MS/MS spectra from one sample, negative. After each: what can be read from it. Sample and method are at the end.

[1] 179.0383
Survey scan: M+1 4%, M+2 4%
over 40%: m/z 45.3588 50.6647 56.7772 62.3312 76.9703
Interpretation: Best ion formula, uncertain: C6H11O4S-. This scan alone may not settle the call. Observed at 559 s. Collision energy 77.

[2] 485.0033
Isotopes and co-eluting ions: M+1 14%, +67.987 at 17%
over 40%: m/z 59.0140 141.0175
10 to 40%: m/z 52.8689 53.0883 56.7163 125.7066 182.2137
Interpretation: Reads as salt cluster ion (C12H18O12Na4K-). This scan alone may not settle the call. Observed at 556 s. Collision energy 77.

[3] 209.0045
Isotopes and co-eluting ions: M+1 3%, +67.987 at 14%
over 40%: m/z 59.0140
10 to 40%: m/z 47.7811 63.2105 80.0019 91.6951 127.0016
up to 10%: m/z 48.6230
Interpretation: Reads as salt cluster ion (C5H7O6Na2-). This scan alone may not settle the call. Observed at 554 s. Collision energy 77.

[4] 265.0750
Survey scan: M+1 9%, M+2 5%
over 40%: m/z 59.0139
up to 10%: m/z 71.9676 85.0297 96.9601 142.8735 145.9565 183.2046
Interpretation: Best ion formula, uncertain: C10H17O6S-. This scan alone may not settle the call. Observed at 554 s. Collision energy 77.
Peak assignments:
- m/z 59.0139 C2H3O2-
- m/z 85.0297 C4H5O2-
- m/z 96.9601 HO4S-

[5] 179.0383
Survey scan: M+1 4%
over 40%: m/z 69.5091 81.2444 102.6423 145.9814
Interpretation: Best ion formula, uncertain: C6H11O4S-. This scan alone may not settle the call. Some main peaks are unassigned, so the spectrum may be mixed. Observed at 555 s. Collision energy 77.

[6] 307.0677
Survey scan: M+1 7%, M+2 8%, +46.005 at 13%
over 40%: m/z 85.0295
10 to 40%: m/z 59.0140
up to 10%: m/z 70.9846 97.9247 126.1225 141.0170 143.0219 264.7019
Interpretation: Best ion formula, uncertain: C11H15O10-. This scan alone may not settle the call. Observed at 557 s. Collision energy 77.
Peak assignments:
- m/z 59.0140 C2H3O2-
- m/z 85.0295 C4H5O2-
Ranked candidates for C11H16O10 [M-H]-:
- diacetyl 2-(2,3-dihydroxypropoxy)-3-hydroxybutanedioate, CC(=O)OC(=O)C(O)C(OCC(O)CO)C(=O)OC(C)=O: 0.09
- C=C(CC(=O)O)C(=O)OC(C(=O)O)C(O)C(O)C(O)CO: 0.03
- CC(=O)OC(C(=O)O)C(OC(C)=O)C(=O)OC(CO)CO: 0.03
- other: 0.85

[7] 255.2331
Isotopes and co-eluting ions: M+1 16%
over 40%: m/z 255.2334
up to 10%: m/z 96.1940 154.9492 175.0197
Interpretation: Ion formula C16H31O2-; adduct and structure open. This scan alone may not settle the call. Observed at 556 s. Collision energy 77.

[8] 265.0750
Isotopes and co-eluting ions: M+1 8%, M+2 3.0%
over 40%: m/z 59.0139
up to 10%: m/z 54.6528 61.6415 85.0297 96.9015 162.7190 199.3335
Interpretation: Ion C10H17O6S-, likely [M-H]- of C10H18O6S; structure open. This scan alone may not settle the call. Observed at 557 s. Collision energy 77.
Peak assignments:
- m/z 59.0139 C2H3O2-
- m/z 85.0297 C4H5O2-

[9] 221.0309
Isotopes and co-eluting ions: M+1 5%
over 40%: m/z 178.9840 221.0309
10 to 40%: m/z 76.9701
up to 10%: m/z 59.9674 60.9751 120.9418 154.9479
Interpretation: Reads as inorganic or metal-containing ion. Observed at 559 s. Collision energy 77.

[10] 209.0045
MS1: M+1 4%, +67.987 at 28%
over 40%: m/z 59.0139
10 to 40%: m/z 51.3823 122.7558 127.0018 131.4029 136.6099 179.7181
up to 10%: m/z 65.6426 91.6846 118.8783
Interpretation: Reads as salt cluster ion (C5H7O6Na2-). This scan alone may not settle the call. Observed at 558 s. Collision energy 77.

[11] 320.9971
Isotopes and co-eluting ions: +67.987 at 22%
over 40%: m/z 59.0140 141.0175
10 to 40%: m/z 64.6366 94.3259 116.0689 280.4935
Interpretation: Reads as salt cluster ion (C8H12O8Na2K-). Observed at 554 s. Collision energy 77.

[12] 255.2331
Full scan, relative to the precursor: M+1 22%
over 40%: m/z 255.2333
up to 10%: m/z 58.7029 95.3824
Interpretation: Ion formula C16H31O2-; adduct and structure open. This scan alone may not settle the call. Observed at 553 s. Collision energy 77.

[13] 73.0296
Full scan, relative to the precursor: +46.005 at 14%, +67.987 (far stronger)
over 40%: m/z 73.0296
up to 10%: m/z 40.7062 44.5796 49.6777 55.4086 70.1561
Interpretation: Best ion formula, uncertain: C3H5O2-. This scan alone may not settle the call. Observed at 554 s. Collision energy 77.

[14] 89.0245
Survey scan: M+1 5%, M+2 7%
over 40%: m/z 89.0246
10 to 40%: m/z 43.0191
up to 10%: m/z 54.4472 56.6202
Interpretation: Ion formula C3H5O3-; adduct and structure open. This scan alone may not settle the call. Observed at 554 s. Collision energy 77.
Peak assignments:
- m/z 43.0191 C2H3O-
- m/z 89.0246 C3H5O3- precursor

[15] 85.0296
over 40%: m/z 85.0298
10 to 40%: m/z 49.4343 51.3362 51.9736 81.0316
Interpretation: Best ion formula, uncertain: C4H5O2-. This scan alone may not settle the call. Some main peaks are unassigned, so the spectrum may be mixed. Observed at 558 s. Collision energy 77.

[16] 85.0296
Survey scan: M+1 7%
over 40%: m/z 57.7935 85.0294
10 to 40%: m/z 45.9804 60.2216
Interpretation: Ion formula C4H5O2-; adduct and structure open. This scan alone may not settle the call. Some main peaks are unassigned, so the spectrum may be mixed. Observed at 554 s. Collision energy 77.

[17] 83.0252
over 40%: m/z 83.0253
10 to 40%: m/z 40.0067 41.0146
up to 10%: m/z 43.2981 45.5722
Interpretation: Ion C3H3N2O-, likely [M-H]- of C3H4N2O; structure open. Observed at 559 s. Collision energy 77.
Ranked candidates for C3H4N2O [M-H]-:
- N-cyanoacetamide, CC(=O)NC#N: 0.17
- 5-methyl-1,2,4-oxadiazole, Cc1ncno1: 0.04
- other: 0.79

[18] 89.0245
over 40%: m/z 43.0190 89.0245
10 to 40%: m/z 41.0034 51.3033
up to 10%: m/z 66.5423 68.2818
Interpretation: Ion formula C3H5O3-; adduct and structure open. Observed at 557 s. Collision energy 77.
Peak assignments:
- m/z 41.0034 C2HO-
- m/z 43.0190 C2H3O-
- m/z 89.0245 C3H5O3- precursor

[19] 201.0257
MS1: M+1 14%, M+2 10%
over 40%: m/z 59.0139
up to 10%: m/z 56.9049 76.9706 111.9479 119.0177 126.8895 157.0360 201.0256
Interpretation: Tentative formulas, best first: C5H13O4S2-, score 0.28. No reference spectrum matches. Observed at 552 s. Collision energy 77.

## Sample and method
Instrument: Thermo Orbitrap Exploris 240
Run type: pooled QC
Sample metadata: material: Bacterial cells
Data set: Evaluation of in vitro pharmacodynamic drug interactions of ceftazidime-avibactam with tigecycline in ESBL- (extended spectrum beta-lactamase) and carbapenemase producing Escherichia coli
